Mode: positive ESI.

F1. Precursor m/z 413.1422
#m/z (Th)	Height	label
80.1040	0.05
120.0660	0.12	C4H10NO3+
136.0621	1.00	C5H6N5+ protonated adenine
162.0413	0.73	C6H4N5O+
175.8706	0.06
281.0993	0.30
Assignment: [M+H]+ of C15H20N6O8, probably N6-Threonylcarbamoyladenosine, CC(O)C(NC(=O)Nc1ncnc2c1ncn2C1OC(CO)C(O)C1O)C(=O)O. Class: Purine nucleosides. Estimated probability 0.76. Observed at 3.6 min.
Ranked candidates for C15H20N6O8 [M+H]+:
  N6-Threonylcarbamoyladenosine, CC(O)C(NC(=O)Nc1ncnc2c1ncn2C1OC(CO)C(O)C1O)C(=O)O 76%
  other 24%

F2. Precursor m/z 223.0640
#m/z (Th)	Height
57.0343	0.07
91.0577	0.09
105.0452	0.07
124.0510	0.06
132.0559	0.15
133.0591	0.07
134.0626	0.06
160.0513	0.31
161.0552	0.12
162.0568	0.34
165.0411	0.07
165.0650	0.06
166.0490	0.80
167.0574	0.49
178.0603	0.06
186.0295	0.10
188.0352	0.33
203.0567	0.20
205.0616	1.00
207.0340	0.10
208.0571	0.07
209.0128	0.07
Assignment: Small ions: 132.0559 C7H6N3+, 124.0510 C5H6N3O+, 105.0452 C6H5N2+. Observed at 3.8 min.

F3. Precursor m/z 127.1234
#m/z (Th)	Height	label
57.0070	0.04
58.0660	0.12	C3H8N+ (loss of C4H7N)
84.0815	1.00	C5H10N+ (loss of C2H5N)
Assignment: Likely formula C7H14N2 ([M+H]+, ion C7H15N2+). Estimated probability 0.77. Observed at 6.2 min.

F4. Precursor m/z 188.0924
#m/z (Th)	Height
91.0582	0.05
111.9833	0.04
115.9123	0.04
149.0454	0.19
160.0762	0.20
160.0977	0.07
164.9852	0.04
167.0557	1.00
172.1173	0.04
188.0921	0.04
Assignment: Reads as siloxane background ion. Estimated probability 0.95. Observed at 7.0 min.

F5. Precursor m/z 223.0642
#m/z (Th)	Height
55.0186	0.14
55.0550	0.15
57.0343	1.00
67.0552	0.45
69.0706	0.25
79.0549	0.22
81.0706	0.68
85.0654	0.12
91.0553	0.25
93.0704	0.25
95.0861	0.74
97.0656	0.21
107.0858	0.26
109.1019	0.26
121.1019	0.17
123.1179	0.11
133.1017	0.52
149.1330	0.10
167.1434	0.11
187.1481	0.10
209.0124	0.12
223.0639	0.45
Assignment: Small ions: 107.0858 C8H11+, 95.0861 C7H11+, 93.0704 C7H9+, 85.0654 C5H9O+, 81.0706 C6H9+, 79.0549 C6H7+. Observed at 7.3 min.

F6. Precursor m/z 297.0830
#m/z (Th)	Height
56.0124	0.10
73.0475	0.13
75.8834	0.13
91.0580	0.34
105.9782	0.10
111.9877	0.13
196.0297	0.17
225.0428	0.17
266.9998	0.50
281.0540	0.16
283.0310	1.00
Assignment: Probably not a sample metabolite as such: iron adduct ion, FeC10H25O4S+. Estimated probability 0.68. Observed at 8.4 min.

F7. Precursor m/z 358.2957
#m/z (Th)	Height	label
57.0707	0.12	C4H9+
74.0972	1.00	C4H12N+
180.1195	0.06
227.9181	0.09
301.1094	0.10
Assignment: Best ion formula, uncertain: C20H40NO4+. Estimated probability 0.90. Observed at 8.6 min.

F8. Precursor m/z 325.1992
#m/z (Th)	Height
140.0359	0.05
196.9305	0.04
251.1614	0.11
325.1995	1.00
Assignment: Best ion formula, uncertain: C16H30NaO5+. Observed at 9.3 min.

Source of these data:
Organism: Synechococcus elongatus
Acquired on: Q Exactive HF
Treatment: CutA protein flow injection
Genotype: cutA knockout
Extract: 20% methanol
Study: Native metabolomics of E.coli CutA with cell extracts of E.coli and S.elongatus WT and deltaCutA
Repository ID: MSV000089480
